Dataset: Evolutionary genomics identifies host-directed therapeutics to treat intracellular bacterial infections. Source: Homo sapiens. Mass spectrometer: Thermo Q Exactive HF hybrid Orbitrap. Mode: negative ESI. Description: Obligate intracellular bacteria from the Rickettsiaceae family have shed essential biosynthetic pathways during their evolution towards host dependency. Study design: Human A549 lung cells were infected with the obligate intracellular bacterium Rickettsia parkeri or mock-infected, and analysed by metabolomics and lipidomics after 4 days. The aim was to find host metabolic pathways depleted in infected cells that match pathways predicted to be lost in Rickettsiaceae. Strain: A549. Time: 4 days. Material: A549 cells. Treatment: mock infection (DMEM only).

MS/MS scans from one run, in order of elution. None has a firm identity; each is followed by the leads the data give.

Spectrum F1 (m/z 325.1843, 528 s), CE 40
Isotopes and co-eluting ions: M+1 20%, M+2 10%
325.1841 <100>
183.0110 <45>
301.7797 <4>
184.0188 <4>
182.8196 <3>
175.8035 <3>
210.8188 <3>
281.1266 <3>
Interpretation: C18H29O3S-; most likely C18H30O3S as [M-H]-. No structure assigned. A better scan would help confirm this.
Candidates for C18H30O3S [M-H]-, with the chance of each: 16% 4-dodecan-3-ylbenzenesulfonic acid, CCCCCCCCCC(CC)c1ccc(S(=O)(=O)O)cc1 | 11% 4-dodecan-6-ylbenzenesulfonic acid, CCCCCCC(CCCCC)c1ccc(S(=O)(=O)O)cc1 | 6% 4-dodecan-2-ylbenzenesulfonic acid, CCCCCCCCCCC(C)c1ccc(S(=O)(=O)O)cc1 | 5% Dodecylbenzenesulfonic acid, CCCCCCCCCCCCc1ccc(S(=O)(=O)O)cc1 | 62% other

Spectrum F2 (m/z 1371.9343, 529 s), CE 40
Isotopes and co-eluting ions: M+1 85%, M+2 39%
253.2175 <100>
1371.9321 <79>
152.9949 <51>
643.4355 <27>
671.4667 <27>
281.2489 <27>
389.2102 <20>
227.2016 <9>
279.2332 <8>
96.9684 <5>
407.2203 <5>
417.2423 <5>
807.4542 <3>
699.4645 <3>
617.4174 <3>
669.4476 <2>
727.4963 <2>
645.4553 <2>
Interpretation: Main product ions: 253.2175 C16H29O2-, 152.9949 C3H6O5P-. Tentative composition C75H137O17P2-.

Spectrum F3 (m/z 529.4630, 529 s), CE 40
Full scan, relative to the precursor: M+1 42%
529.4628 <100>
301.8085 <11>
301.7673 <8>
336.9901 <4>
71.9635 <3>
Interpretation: Tentative composition C35H61O3-. A better scan would help confirm this.

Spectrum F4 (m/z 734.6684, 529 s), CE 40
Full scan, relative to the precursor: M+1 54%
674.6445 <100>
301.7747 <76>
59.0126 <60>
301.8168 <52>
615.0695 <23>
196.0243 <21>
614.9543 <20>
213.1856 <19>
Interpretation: Neutral losses: C2H4O2 to 674.6445. Fragment formulas: 674.6445 C44H84NO3-, 213.1856 C13H25O2-. A weak lead: Cer 44:2;O2, C44H85NO3, [M+CH3COO]-.

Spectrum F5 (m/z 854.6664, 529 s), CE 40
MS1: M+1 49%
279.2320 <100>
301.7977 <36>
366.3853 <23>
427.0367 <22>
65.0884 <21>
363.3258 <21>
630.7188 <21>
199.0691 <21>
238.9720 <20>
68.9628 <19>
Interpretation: Fragments: 363.3258 C24H43O2-, 279.2320 C18H31O2-. Likely the lipid PE 44:2 (C49H94NO8P, [M-H]-).

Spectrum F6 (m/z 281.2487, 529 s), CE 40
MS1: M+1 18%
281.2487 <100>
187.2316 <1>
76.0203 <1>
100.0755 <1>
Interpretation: Tentative composition C18H33O2-. A better scan would help confirm this.

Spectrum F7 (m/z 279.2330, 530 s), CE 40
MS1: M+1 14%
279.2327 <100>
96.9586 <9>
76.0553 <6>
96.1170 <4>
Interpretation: Tentative composition C18H31O2-. A better scan would help confirm this.

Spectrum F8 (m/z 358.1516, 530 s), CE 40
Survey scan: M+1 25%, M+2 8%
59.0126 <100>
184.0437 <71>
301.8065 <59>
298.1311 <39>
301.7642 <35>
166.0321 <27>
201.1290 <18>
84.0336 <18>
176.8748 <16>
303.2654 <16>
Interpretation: Tentative composition C16H24NO8-. Much of the strong signal is not assigned to this ion.

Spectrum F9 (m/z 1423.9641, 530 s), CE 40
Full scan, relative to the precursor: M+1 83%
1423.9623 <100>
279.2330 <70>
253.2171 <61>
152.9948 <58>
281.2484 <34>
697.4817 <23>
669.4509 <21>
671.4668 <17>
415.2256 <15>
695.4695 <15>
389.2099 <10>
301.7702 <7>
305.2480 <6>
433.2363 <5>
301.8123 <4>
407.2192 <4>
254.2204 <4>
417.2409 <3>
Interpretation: Tentative composition C79H141O17P2-.

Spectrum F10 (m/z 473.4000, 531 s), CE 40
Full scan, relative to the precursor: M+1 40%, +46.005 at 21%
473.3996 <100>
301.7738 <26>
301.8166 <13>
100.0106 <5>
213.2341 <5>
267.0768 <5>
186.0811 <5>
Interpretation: Tentative composition C31H53O3-. A better scan would help confirm this.

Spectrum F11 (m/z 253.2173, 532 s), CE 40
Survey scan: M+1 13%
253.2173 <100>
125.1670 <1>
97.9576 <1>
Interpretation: Tentative composition C16H29O2-. A better scan would help confirm this.

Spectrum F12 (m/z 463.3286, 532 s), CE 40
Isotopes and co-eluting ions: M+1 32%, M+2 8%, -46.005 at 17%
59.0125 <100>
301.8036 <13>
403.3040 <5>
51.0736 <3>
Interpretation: Tentative composition C24H47O8-. A better scan would help confirm this.

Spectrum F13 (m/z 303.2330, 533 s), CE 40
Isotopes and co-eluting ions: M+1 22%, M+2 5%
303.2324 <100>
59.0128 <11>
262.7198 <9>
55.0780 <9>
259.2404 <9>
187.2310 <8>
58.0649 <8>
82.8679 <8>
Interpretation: Tentative composition C20H31O2-. A better scan would help confirm this.

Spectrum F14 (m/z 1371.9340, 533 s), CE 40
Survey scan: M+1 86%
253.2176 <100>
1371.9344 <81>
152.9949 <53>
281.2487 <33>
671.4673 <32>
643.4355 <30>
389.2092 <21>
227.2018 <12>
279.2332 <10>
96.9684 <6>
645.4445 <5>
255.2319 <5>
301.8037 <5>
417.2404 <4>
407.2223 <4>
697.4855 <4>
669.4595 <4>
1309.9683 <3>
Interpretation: Peaks explained: 281.2487 C18H33O2-, 253.2176 C16H29O2-, 152.9949 C3H6O5P-. Tentative composition C75H137O17P2-.

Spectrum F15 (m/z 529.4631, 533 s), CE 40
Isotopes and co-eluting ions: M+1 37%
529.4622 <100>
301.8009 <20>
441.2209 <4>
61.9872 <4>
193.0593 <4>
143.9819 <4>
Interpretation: Tentative composition C35H61O3-. A better scan would help confirm this.
